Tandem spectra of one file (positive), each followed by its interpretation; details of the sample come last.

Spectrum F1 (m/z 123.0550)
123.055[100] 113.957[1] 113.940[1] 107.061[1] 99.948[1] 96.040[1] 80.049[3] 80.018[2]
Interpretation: Tentatively Nicotinamide, NC(=O)c1cccnc1 (C6H6N2O, [M+H]+). Retention time: 9.7 min.

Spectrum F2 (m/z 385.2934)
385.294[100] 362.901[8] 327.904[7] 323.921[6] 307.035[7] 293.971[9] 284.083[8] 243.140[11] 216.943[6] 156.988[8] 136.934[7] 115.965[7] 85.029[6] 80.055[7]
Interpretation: Best ion formula, uncertain: C20H42NaO5+. Another ion of the same compound would help confirm this. Retention time: 9.6 min.

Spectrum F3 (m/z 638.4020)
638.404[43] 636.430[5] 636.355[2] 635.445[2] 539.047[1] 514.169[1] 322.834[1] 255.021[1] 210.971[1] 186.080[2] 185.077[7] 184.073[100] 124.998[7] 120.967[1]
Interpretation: A weak lead: PC 23:1;O2, C31H60NO10P, [M+H]+. (p = 0.83). Retention time: 9.5 min.
Fragment ions: 184.073 C5H15NO4P+ | 638.404 precursor

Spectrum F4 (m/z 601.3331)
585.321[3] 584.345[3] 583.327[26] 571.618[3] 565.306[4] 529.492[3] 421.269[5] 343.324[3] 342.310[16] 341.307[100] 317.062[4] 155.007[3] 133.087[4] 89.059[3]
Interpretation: Best ion formula, uncertain: C27H54O12P+. A better scan would help confirm this. Retention time: 9.5 min.

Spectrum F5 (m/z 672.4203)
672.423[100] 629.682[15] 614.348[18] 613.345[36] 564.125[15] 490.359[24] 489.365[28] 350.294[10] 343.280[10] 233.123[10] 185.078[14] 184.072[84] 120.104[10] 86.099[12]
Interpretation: Best ion formula, uncertain: C33H64NNaO9P+. Likely class: Glycerophospholipids. (p = 0.75). Retention time: 9.7 min.
Fragment ions: 613.345 C30H55NaO9P+ loss of C3H9N | 672.423 precursor

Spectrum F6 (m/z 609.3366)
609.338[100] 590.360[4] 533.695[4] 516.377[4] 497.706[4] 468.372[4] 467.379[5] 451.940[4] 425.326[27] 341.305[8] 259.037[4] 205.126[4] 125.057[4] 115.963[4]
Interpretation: Best ion formula, uncertain: C34H50NaO8+. Another ion of the same compound would help confirm this. Retention time: 9.7 min.

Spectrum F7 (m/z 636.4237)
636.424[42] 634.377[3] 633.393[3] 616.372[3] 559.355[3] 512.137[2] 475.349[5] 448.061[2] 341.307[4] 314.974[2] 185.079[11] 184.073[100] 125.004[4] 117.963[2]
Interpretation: A weak lead: PC 24:1;O, C32H62NO9P, [M+H]+. (p = 0.59). Retention time: 9.5 min.
Fragment ions: 184.073 C5H15NO4P+ | 185.079 C9H13O4+

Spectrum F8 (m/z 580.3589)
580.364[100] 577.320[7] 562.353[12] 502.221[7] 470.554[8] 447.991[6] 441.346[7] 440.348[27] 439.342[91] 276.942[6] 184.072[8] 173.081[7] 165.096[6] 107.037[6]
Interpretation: Best ion formula, uncertain: C28H55NO9P+. (p = 0.61). Retention time: 9.7 min.
Fragment ions: 173.081 C8H13O4+ | 184.072 C5H15NO4P+ | 439.342 C26H47O5+ | 562.353 C28H53NO8P+ loss of H2O | 580.364 precursor

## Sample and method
Instrument: maXis
Preparation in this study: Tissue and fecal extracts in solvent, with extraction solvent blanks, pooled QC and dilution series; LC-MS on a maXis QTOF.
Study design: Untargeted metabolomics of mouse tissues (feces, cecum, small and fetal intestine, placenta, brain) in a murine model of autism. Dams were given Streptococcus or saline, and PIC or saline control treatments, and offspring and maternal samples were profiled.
Sample: run type: pooled QC
Project: CalTech murine model autism study
Repository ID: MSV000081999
